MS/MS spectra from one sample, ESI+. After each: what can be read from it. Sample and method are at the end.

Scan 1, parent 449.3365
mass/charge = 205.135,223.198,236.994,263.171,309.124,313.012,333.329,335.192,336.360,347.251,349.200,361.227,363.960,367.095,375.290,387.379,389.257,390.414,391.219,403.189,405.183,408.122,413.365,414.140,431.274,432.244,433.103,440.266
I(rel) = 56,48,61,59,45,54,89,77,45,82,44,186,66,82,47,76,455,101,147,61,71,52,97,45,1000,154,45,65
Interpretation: Ion formula probably C26H45N2O4+. This scan alone may not settle the call. Observed at 31.6 min.

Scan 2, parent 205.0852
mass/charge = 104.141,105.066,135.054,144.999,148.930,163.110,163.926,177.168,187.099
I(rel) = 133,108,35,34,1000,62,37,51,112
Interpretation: Ion formula probably C12H13O3+. This scan alone may not settle the call. Some main peaks are unassigned, so the spectrum may be mixed. Observed at 31.4 min.

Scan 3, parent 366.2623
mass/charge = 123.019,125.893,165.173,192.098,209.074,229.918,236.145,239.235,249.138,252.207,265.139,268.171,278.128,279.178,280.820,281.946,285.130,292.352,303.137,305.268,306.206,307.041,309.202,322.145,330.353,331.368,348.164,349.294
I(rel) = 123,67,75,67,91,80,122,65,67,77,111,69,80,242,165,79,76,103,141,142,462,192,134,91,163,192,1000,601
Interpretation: Ion formula probably C21H36NO4+. Some main peaks are unassigned, so the spectrum may be mixed. Observed at 31.7 min.

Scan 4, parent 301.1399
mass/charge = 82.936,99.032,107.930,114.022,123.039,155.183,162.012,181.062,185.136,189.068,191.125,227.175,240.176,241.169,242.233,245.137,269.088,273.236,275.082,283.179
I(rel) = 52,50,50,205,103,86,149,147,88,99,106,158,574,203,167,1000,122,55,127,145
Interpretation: Ion formula probably C16H22NaO4+. This scan alone may not settle the call. Observed at 31.6 min.

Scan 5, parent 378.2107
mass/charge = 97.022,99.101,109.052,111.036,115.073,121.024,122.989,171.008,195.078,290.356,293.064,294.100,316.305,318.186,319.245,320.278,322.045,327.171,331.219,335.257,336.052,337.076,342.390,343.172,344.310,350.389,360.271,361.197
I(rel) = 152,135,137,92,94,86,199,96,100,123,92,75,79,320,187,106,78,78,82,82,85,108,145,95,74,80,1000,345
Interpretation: Ion formula probably C17H32NO8+. This scan alone may not settle the call. Some main peaks are unassigned, so the spectrum may be mixed. Observed at 31.8 min.

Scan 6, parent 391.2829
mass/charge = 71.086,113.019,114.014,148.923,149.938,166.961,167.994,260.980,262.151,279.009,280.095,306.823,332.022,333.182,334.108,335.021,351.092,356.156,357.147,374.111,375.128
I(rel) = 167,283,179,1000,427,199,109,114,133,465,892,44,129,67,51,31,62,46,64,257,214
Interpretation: Ion formula probably C24H39O4+. Some main peaks are unassigned, so the spectrum may be mixed. Observed at 31.3 min.

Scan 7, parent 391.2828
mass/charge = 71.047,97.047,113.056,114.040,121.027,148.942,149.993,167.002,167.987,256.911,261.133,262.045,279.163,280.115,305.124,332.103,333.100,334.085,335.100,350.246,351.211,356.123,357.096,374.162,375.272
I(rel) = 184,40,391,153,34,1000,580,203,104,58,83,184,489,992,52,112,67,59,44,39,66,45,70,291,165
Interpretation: Ion formula probably C24H39O4+. Some main peaks are unassigned, so the spectrum may be mixed. Observed at 31.7 min.

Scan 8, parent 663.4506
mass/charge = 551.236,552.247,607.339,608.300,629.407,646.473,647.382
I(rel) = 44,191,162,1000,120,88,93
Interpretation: Composition C42H64O4P+; not identified further. This scan alone may not settle the call. Some main peaks are unassigned, so the spectrum may be mixed. Observed at 31.3 min.

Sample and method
Acquired on: LTQ Velos ETD
Study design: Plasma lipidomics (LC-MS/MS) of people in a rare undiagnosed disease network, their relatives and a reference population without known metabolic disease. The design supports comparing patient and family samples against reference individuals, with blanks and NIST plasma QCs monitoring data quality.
Run type: pooled QC
Method: LC-MS/MS lipidomics positive mode
Title: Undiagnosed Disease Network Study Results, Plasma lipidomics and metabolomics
